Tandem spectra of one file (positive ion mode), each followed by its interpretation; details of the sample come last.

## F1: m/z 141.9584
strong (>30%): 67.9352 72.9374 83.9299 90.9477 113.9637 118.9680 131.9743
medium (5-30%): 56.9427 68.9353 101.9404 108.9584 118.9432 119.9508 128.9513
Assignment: Reads as inorganic or metal-containing ion. (p = 0.80). RT 2 s.

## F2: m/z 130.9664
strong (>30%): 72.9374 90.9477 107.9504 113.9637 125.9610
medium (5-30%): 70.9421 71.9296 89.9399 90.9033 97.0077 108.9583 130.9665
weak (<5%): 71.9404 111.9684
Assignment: Reads as inorganic or metal-containing ion. (p = 0.80). RT 3 s.

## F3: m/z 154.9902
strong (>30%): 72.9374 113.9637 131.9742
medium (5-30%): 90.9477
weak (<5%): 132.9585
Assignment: Reads as inorganic or metal-containing ion. (p = 0.80). RT 3 s.

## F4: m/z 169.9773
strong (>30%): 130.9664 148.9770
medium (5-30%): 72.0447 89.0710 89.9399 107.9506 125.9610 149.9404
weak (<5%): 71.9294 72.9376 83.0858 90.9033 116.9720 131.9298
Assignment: Reads as inorganic or metal-containing ion. (p = 0.80). RT 3 s.

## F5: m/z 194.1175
strong (>30%): 135.0440 [C8H7O2+] 194.1176 [precursor]
medium (5-30%): 58.0656 [C3H8N+]
weak (<5%): 88.0037 107.0492 136.0477
Assignment: Tentatively (4-carboxyphenyl)methyl-trimethylazanium, C[N+](C)(C)Cc1ccc(C(=O)O)cc1 (C11H16NO2, [M]+). (p = 0.58). RT 4 s.
Chance of each structure for C11H16NO2 [M]+: (4-carboxyphenyl)methyl-trimethylazanium, C[N+](C)(C)Cc1ccc(C(=O)O)cc1: 0.58; (3-carboxyphenyl)methyl-trimethylazanium, C[N+](C)(C)Cc1cccc(C(=O)O)c1: 0.06; none of these: 0.36

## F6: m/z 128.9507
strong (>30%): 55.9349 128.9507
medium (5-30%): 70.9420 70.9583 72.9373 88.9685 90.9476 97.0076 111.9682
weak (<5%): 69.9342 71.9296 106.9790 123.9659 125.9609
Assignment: Reads as inorganic or metal-containing ion. (p = 0.80). RT 4 s.

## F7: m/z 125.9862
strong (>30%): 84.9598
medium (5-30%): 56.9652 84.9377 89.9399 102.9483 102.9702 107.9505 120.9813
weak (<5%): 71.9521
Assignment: Reads as inorganic or metal-containing ion. (p = 0.80). RT 4 s.

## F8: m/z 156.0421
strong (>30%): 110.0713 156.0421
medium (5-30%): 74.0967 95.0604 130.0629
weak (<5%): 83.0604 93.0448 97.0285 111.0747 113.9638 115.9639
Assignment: Reads as inorganic or metal-containing ion. This scan alone may not settle the call. (p = 0.78). RT 14 s.

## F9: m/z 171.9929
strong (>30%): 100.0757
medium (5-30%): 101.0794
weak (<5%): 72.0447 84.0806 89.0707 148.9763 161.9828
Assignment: Reads as inorganic or metal-containing ion. This scan alone may not settle the call. (p = 0.78). RT 14 s.

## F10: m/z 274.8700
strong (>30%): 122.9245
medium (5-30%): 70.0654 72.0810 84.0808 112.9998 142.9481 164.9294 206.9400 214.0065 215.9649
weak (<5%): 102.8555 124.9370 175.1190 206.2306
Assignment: By mass alone: 72.0810 C4H10N+, 70.0654 C4H8N+. RT 16 s.

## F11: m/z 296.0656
strong (>30%): 104.1070 [C5H14NO+ choline]
medium (5-30%): 86.0965 [C5H12N+] 236.9925 [C5H11KO6P+ from *CCOP(=O)([O-])OCC(O)CO] 296.0660 [precursor]
weak (<5%): 105.1102
Assignment: [M+K]+ of C8H20NO6P, probably Glycero-3-phosphocholine, C[N+](C)(C)CCOP(=O)([O-])OCC(O)CO. Likely class: Glycerophospholipids. (p = 0.87). RT 16 s.
Chance of each structure for C8H20NO6P [M+K]+: Glycero-3-phosphocholine, C[N+](C)(C)CCOP(=O)([O-])OCC(O)CO: 0.87; none of these: 0.13

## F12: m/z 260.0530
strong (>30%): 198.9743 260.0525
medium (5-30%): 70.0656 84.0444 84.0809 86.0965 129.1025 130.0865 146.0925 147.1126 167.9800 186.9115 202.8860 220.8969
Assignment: Composition C11H11NNaO5+; not identified further. Another ion of the same compound would help confirm this. RT 17 s.

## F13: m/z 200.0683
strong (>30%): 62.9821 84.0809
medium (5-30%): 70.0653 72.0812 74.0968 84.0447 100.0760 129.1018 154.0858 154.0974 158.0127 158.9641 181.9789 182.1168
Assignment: Composition C7H15KNO3+; not identified further. Another ion of the same compound would help confirm this. RT 17 s.

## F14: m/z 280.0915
strong (>30%): 104.1071 [C5H14NO+ choline] 221.0186 [C5H11NaO6P+ from *CCOP(=O)([O-])OCC(O)CO] 280.0912 [precursor]
medium (5-30%): 70.0655 [C4H8N+] 84.0807 [C5H10N+] 86.0965 [C5H12N+] 128.0701 [C6H10NO2+] 130.0863 [C6H12NO2+] 199.9921
weak (<5%): 75.9516 98.9840 261.1488
Assignment: [M+Na]+ of C8H20NO6P, probably Glycero-3-phosphocholine, C[N+](C)(C)CCOP(=O)([O-])OCC(O)CO. Likely class: Glycerophospholipids. (p = 0.82). RT 18 s.
Chance of each structure for C8H20NO6P [M+Na]+: Glycero-3-phosphocholine, C[N+](C)(C)CCOP(=O)([O-])OCC(O)CO: 0.82; none of these: 0.18

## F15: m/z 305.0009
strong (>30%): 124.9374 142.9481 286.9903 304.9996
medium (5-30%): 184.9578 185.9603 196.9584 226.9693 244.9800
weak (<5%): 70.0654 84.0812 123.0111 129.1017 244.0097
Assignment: Reads as inorganic or metal-containing ion. (p = 0.80). RT 18 s.

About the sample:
Source: Rattus norvegicus
Instrument: Q Exactive
Setting: site MI
Method: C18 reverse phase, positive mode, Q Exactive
Extract: 50% MeOH
Material: cecum
Data set: CMI - SEED - Cecum Metabolomics
Tags: rat, cecum, SEED, CMI
